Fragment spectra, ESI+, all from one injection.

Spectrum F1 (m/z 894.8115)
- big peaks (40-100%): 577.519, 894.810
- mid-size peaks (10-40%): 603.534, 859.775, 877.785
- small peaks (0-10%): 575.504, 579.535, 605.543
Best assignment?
Ion formula probably C55H108NO7+. Retention time: 576 s.
Assigned peaks: m/z 894.810 precursor; m/z 877.785 C55H105O7+ (NH3 lost); m/z 859.775 C55H103O6+ (H2O + NH3 lost); m/z 577.519 C37H69O4+

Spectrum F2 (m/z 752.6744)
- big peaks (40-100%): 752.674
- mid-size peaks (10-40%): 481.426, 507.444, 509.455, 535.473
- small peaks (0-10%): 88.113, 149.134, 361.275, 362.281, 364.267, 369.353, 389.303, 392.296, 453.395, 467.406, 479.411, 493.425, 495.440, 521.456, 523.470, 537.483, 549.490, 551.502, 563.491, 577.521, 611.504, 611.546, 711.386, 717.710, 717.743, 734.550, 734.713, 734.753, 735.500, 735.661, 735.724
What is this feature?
Composition C46H90NO6+; not identified further. Confidence 1.00. Retention time: 578 s.
Assigned peaks: m/z 752.674 precursor; m/z 577.521 C37H69O4+; m/z 551.502 C35H67O4+; m/z 549.490 C35H65O4+; m/z 535.473 C34H63O4+; m/z 523.470 C33H63O4+; m/z 521.456 C33H61O4+; m/z 509.455 C32H61O4+; m/z 495.440 C31H59O4+; m/z 493.425 C31H57O4+; m/z 481.426 C30H57O4+; m/z 479.411 C30H55O4+; m/z 453.395 C28H53O4+; m/z 389.303 C25H41O3+; m/z 369.353 C27H45+; m/z 361.275 C23H37O3+

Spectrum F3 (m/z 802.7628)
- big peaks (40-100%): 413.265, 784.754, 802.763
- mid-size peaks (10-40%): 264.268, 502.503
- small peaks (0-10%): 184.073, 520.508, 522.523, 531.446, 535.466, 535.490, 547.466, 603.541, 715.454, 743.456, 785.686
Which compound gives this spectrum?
C52H100NO4+; most likely C52H99NO4 as [M+H]+. No structure assigned. A better scan would help confirm this. Confidence 0.82. Retention time: 578 s.
Assigned peaks: m/z 802.763 precursor; m/z 784.754 C52H98NO3+ (H2O lost); m/z 522.523 C34H68NO2+; m/z 520.508 C34H66NO2+; m/z 264.268 C18H34N+
Candidates for C52H99NO4 [M+H]+, with the chance of each: CCCCCCCCC=CCCCCCCCC(=O)OCC(NC(=O)CCCCCCCCCCCCCCC)C(O)C=CCCCCCCCCCCCCC 42%; CCCCCCCCC=CCCCCCCCC(=O)NC(COC(=O)CCCCCCCCCCCCCCC)C(O)C=CCCCCCCCCCCCCC 13%; not listed 45%

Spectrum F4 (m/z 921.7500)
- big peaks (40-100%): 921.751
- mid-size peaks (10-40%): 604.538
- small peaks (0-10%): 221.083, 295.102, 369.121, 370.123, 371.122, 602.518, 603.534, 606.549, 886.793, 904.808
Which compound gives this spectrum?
Ion formula probably C57H102NaO7+. Retention time: 579 s.

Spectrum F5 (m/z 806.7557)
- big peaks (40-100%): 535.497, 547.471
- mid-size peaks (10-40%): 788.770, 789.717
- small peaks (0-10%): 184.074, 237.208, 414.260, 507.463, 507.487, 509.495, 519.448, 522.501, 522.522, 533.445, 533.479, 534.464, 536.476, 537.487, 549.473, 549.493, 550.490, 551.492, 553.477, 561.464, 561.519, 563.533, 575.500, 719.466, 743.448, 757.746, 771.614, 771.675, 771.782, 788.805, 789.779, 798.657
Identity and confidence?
Ion formula probably C51H100NO5+. Confidence 0.56. Retention time: 590 s.
Assigned peaks: m/z 537.487 C34H65O4+

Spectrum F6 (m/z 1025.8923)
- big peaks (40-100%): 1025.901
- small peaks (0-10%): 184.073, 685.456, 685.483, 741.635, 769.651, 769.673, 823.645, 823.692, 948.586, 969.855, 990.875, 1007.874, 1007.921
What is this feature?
Tentatively CCCCCCCCCCCCCC=CC(OC(=O)CCCCCCCCCCCCC)C(COP(=O)(O)OCC[N+](C)(C)C)NC(=O)CCCCCCCCCCCCCCCCCCCCCCC or a related isomer (C61H122N2O7P, [M]+). Class: Organonitrogen compounds. A better scan would help confirm this. Confidence 0.50. Retention time: 592 s.
Assigned peaks: m/z 1025.901 precursor; m/z 823.692 C50H96O6P+; m/z 769.651 C46H90O6P+; m/z 184.073 C5H15NO4P+

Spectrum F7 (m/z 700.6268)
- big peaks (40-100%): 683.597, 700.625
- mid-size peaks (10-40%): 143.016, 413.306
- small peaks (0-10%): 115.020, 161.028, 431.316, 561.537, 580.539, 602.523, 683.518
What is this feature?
Tentatively octadecyl 3-(3-octadecoxy-3-oxopropyl)sulfanylpropanoate, CCCCCCCCCCCCCCCCCCOC(=O)CCSCCC(=O)OCCCCCCCCCCCCCCCCCC or a related isomer (C42H82O4S, [M+NH4]+). Confidence 0.52. Retention time: 598 s.
Assigned peaks: m/z 700.625 precursor; m/z 683.597 C42H83O4S+ (NH3 lost); m/z 143.016 C6H7O2S+
Candidates for C42H82O4S [M+NH4]+, with the chance of each: octadecyl 3-(3-octadecoxy-3-oxopropyl)sulfanylpropanoate, CCCCCCCCCCCCCCCCCCOC(=O)CCSCCC(=O)OCCCCCCCCCCCCCCCCCC 52%; CC(C)CCCCCCCCCCCCCCCOC(=O)CCSCCC(=O)OCCCCCCCCCCCCCCCC(C)C 11%; not listed 37%

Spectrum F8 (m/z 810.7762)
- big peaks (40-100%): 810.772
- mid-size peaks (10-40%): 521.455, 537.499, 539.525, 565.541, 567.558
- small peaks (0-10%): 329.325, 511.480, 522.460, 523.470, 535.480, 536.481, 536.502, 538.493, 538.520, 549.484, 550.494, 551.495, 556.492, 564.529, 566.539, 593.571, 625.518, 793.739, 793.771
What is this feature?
Ion formula probably C51H102NO5+. The selected precursor is its M+2 isotope peak. Confidence 0.62. Retention time: 606 s.

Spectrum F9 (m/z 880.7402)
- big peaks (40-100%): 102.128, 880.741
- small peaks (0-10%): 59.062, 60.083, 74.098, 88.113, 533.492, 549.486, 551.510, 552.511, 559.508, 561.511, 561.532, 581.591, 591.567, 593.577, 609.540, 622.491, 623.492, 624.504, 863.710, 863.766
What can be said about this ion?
Ion formula probably C54H99NNaO6+. This ion alone may not settle the call. Confidence 0.84. Retention time: 617 s.
Assigned peaks: m/z 880.741 precursor; m/z 609.540 C36H74NaO5+; m/z 591.567 C37H76NaO3+; m/z 102.128 C6H16N+

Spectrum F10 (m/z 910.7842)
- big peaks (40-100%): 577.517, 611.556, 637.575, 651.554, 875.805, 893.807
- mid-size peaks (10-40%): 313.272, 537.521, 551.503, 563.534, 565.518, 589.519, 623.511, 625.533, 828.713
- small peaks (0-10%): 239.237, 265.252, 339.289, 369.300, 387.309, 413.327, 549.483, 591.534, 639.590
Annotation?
C58H104NO6+; most likely C58H100O6 as [M+NH4]+. No structure assigned. Class: Glycerolipids. Confidence 0.83. Retention time: 617 s.
Assigned peaks: m/z 651.554 C40H75O6+; m/z 637.575 C40H77O5+; m/z 623.511 C37H69NO6+•; m/z 589.519 C38H69O4+; m/z 577.517 C37H69O4+; m/z 565.518 C36H69O4+; m/z 551.503 C35H67O4+; m/z 537.521 C35H69O3+; m/z 387.309 C22H43O5+; m/z 339.289 C21H39O3+; m/z 313.272 C19H37O3+

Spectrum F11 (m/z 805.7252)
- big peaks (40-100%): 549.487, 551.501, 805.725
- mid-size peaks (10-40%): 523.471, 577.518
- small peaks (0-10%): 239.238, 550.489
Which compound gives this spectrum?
Ion formula probably C51H97O6+. Retention time: 618 s.
Assigned peaks: m/z 805.725 precursor; m/z 577.518 C37H69O4+; m/z 551.501 C35H67O4+; m/z 549.487 C35H65O4+; m/z 523.471 C33H63O4+

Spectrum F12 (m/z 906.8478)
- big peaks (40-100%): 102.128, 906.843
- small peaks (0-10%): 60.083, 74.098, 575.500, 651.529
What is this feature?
Composition C57H112NO6+; not identified further. A better scan would help confirm this. Confidence 0.91. Retention time: 620 s.

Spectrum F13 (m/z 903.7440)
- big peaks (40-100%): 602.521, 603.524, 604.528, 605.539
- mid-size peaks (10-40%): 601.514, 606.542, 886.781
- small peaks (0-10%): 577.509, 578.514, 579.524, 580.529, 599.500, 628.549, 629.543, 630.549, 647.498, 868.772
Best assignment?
Composition C57H100NaO6+; not identified further. This ion alone may not settle the call. Retention time: 624 s.

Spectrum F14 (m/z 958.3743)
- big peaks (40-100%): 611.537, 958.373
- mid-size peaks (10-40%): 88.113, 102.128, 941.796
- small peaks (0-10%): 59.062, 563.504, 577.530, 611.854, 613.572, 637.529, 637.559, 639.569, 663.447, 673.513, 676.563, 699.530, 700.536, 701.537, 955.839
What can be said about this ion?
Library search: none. No formula scored well. By mass alone: 102.128 C6H16N+, 88.113 C5H14N+. Retention time: 627 s.

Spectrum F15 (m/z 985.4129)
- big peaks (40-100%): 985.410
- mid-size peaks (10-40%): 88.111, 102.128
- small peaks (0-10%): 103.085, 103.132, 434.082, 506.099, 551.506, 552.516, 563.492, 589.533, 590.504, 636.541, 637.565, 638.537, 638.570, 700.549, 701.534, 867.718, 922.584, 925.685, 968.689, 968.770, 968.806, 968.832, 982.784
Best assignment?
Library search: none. No formula scored well. By mass alone: 102.128 C6H16N+, 88.111 C5H14N+. Retention time: 627 s.

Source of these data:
Sample origin: Mus musculus
Study design: Macrophages from wild type and RAGE knockout mice were left untreated or exposed to BSA control, palmitate plus oleate, or conditioned media from adipocytes treated with BSA or palmitate plus oleate. The study examines how fatty acids and genotype affect macrophage lipid levels, with 4 replicates per group.
Genotype: wild type
Material: macrophages
Treatment: adipocyte conditioned medium, palmitate + oleate
Method: QTOF positive mode
Title: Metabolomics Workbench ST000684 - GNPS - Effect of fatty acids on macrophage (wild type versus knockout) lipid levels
